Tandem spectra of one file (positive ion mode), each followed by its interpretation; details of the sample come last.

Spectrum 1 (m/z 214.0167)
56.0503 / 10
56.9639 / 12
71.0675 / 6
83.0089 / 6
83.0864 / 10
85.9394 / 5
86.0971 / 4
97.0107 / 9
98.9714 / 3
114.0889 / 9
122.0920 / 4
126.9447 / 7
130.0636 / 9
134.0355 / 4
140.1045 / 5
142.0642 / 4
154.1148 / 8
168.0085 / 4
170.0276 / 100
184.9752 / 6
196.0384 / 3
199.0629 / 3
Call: Ion formula probably C8H8NO4S+.
Peak formulas, by exact mass: 170.0276 C7H8NO2S+ (loss of CO2) | 97.0107 C5H5S+

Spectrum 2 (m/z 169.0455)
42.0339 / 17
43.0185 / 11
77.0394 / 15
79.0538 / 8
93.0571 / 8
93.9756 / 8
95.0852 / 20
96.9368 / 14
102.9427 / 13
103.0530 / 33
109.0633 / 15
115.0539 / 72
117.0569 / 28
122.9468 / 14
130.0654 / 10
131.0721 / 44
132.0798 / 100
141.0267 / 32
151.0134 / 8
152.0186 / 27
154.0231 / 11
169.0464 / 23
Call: Mass differences fit NH3 to 152.0186.

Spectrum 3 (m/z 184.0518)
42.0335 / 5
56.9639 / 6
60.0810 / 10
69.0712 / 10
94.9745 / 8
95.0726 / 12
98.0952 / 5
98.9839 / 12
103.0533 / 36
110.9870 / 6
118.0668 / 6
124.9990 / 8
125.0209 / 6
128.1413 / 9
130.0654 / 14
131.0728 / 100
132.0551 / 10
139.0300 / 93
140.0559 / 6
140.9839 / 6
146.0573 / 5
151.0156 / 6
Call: C9H11ClNO+; most likely C9H10ClNO as [M+H]+. No structure assigned.
Peak formulas, by exact mass: 139.0300 C8H8Cl+ (loss of CH3NO) | 131.0728 C9H9N+• | 130.0654 C9H8N+ (loss of H3ClO) | 103.0533 C8H7+ (loss of CH4ClNO) | 42.0335 C2H4N+

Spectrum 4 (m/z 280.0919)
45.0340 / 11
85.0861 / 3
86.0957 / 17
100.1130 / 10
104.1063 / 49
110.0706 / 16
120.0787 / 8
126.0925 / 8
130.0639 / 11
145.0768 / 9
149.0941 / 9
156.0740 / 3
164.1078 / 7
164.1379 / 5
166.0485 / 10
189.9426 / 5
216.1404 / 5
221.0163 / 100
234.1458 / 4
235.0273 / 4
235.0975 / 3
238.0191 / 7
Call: Tentatively Glycero-3-phosphocholine, C[N+](C)(C)CCOP(=O)([O-])OCC(O)CO (C8H20NO6P, [M+Na]+).

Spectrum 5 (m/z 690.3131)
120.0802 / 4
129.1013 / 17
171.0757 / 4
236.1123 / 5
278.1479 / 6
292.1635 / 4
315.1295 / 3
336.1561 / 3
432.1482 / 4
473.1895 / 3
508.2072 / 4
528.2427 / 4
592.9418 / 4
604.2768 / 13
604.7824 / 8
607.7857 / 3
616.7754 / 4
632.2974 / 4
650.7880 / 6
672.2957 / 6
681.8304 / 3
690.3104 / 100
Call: Small ions: 171.0757 C7H11N2O3+, 120.0802 C8H10N+.

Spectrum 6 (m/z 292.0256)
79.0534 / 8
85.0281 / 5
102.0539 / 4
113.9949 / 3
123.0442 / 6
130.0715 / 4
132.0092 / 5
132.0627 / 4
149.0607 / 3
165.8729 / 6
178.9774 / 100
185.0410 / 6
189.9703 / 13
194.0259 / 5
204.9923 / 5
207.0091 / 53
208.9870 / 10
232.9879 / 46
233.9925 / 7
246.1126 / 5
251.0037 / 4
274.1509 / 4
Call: Small ions: 123.0442 C7H7O2+, 85.0281 C4H5O2+, 79.0534 C6H7+.

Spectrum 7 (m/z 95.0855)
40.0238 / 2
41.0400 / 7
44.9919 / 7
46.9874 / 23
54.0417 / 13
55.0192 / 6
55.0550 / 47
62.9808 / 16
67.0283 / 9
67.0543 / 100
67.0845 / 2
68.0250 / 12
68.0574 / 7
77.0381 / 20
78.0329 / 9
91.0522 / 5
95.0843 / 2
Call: Ion formula probably C7H11+. The call may need more than this one scan.
Peak formulas, by exact mass: 95.0843 precursor | 67.0543 C5H7+ (loss of C2H4) | 55.0550 C4H7+ (loss of C3H4)

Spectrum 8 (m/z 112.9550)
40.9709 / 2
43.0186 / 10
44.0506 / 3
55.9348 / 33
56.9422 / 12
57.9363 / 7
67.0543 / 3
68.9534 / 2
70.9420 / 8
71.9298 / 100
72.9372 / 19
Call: Reads as inorganic or metal-containing ion.

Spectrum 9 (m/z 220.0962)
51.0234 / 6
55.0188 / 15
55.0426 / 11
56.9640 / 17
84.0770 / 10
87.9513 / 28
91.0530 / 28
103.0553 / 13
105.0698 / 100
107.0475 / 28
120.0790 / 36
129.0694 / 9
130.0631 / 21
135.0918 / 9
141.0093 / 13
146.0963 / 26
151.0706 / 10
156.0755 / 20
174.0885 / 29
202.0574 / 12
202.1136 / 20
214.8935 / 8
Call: Composition C12H14NO3+; not identified further.

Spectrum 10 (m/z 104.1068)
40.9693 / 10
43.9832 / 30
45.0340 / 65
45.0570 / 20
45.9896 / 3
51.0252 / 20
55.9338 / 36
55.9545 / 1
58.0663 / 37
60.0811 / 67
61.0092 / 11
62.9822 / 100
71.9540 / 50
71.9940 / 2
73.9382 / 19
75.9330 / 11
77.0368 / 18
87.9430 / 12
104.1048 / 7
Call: Composition C5H14NO+; not identified further. Much of the strong signal is not assigned to this ion.

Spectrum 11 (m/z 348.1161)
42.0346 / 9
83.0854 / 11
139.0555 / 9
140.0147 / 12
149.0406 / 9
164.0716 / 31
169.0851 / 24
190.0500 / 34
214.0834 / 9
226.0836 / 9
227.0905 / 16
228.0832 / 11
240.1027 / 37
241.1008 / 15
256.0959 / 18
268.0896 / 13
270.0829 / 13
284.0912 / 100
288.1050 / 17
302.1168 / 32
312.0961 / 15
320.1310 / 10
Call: Small ions: 83.0854 C6H11+.

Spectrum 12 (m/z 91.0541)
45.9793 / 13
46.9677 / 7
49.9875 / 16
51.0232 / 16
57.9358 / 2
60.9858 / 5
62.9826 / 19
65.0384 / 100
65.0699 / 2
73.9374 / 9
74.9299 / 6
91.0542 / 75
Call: Ranked ion formulas (unconfirmed): C7H7+, score 0.79. Under C7H7+: fragment formulas: 65.0384 C5H5+, 51.0232 C4H3+.

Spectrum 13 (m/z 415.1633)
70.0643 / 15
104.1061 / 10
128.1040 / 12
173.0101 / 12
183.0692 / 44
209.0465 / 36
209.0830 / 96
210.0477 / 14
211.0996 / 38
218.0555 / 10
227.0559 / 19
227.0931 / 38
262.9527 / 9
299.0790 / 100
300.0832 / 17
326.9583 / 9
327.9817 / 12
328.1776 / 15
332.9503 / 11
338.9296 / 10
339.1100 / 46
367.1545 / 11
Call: Small ions: 104.1061 C5H14NO+, 70.0643 C4H8N+.

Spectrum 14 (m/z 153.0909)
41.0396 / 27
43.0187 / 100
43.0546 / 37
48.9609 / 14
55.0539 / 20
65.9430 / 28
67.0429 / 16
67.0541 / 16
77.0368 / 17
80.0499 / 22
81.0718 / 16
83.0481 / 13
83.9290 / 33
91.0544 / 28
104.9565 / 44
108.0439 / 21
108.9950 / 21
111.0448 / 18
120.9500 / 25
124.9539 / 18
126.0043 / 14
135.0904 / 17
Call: Ion formula probably C9H13O2+. Much of the strong signal is not assigned to this ion.

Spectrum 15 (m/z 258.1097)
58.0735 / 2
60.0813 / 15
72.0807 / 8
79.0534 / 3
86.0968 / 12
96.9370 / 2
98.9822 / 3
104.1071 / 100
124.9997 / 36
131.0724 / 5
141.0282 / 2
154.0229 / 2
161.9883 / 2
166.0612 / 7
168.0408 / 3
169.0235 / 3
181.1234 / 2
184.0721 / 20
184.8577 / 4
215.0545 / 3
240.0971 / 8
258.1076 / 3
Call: Ranked ion formulas (unconfirmed): C8H21NO6P+, score 0.75; C10H21KNO4+, score 0.16. Top candidate: [M+H]+ of C8H20NO6P. Under C8H21NO6P+: fragment formulas: 184.0721 C5H15NO4P+, 124.9997 C2H6O4P+, 104.1071 C5H14NO+, 86.0968 C5H12N+, 72.0807 C4H10N+, 60.0813 C3H10N+. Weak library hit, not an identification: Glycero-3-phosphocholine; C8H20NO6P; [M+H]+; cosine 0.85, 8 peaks.

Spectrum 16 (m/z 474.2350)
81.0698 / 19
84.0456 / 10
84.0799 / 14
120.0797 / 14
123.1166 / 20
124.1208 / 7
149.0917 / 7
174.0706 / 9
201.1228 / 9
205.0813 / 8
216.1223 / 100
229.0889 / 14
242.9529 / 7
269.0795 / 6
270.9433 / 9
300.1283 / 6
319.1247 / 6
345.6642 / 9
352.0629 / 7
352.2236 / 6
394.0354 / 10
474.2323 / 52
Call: Small ions: 149.0917 C5H13N2O3+, 123.1166 C9H15+, 81.0698 C6H9+.

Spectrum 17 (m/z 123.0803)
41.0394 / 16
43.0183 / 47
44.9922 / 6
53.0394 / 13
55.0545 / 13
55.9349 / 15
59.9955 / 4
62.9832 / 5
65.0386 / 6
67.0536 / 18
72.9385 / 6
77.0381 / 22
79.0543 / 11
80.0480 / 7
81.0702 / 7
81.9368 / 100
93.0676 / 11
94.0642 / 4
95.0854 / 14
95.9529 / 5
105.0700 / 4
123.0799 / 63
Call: C8H11O+; most likely C8H10O as [M+H]+. No structure assigned.
Peak formulas, by exact mass: 123.0799 precursor | 105.0700 C8H9+ (loss of H2O) | 95.0854 C7H11+ (loss of CO) | 81.0702 C6H9+ (loss of C2H2O) | 79.0543 C6H7+ (loss of C2H4O) | 77.0381 C6H5+ (loss of C2H6O) | 67.0536 C5H7+ (loss of C3H4O) | 65.0386 C5H5+ (loss of C3H6O) | 55.0545 C4H7+ (loss of C4H4O) | 53.0394 C4H5+ (loss of C4H6O) | 43.0183 C2H3O+ (loss of C6H8) | 41.0394 C3H5+ (loss of C5H6O)

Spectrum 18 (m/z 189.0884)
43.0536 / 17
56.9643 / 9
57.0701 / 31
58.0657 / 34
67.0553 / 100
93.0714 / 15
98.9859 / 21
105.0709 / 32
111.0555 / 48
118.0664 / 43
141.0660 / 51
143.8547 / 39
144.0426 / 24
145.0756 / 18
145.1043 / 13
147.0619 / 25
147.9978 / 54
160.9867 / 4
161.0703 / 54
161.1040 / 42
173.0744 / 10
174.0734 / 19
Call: Small ions: 145.0756 C9H9N2+, 141.0660 C6H9N2O2+, 111.0555 C5H7N2O+, 58.0657 C3H8N+, 57.0701 C4H9+, 43.0536 C3H7+.

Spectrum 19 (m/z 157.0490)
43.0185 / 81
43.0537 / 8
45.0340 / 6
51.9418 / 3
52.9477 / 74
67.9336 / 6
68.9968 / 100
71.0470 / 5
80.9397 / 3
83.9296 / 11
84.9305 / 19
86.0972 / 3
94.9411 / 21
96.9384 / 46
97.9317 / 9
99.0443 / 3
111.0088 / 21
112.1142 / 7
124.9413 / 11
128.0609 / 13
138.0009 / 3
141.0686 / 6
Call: Ion formula probably C7H9O4+.

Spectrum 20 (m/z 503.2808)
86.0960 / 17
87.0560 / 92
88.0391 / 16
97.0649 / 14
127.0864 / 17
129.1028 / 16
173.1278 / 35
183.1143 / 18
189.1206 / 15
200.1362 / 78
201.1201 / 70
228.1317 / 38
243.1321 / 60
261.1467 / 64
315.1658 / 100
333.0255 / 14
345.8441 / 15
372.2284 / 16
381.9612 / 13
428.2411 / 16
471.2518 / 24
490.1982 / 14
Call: Small ions: 127.0864 C6H11N2O+, 97.0649 C6H9O+, 88.0391 C3H6NO2+, 86.0960 C5H12N+.

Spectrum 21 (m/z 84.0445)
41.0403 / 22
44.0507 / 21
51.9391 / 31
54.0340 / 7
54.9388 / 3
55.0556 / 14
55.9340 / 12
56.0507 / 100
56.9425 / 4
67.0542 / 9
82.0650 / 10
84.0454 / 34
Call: Ion formula probably C4H6NO+. The call may need more than this one scan.

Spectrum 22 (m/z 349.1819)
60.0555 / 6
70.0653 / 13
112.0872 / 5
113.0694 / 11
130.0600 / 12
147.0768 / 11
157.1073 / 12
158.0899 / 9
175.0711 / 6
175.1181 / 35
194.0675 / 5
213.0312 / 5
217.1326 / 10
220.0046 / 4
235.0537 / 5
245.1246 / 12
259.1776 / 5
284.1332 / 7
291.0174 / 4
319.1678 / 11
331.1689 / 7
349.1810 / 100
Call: Small ions: 70.0653 C4H8N+.

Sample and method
Sample origin: Homo sapiens
Instrument: 6545 Q-TOF LC/MS
Project: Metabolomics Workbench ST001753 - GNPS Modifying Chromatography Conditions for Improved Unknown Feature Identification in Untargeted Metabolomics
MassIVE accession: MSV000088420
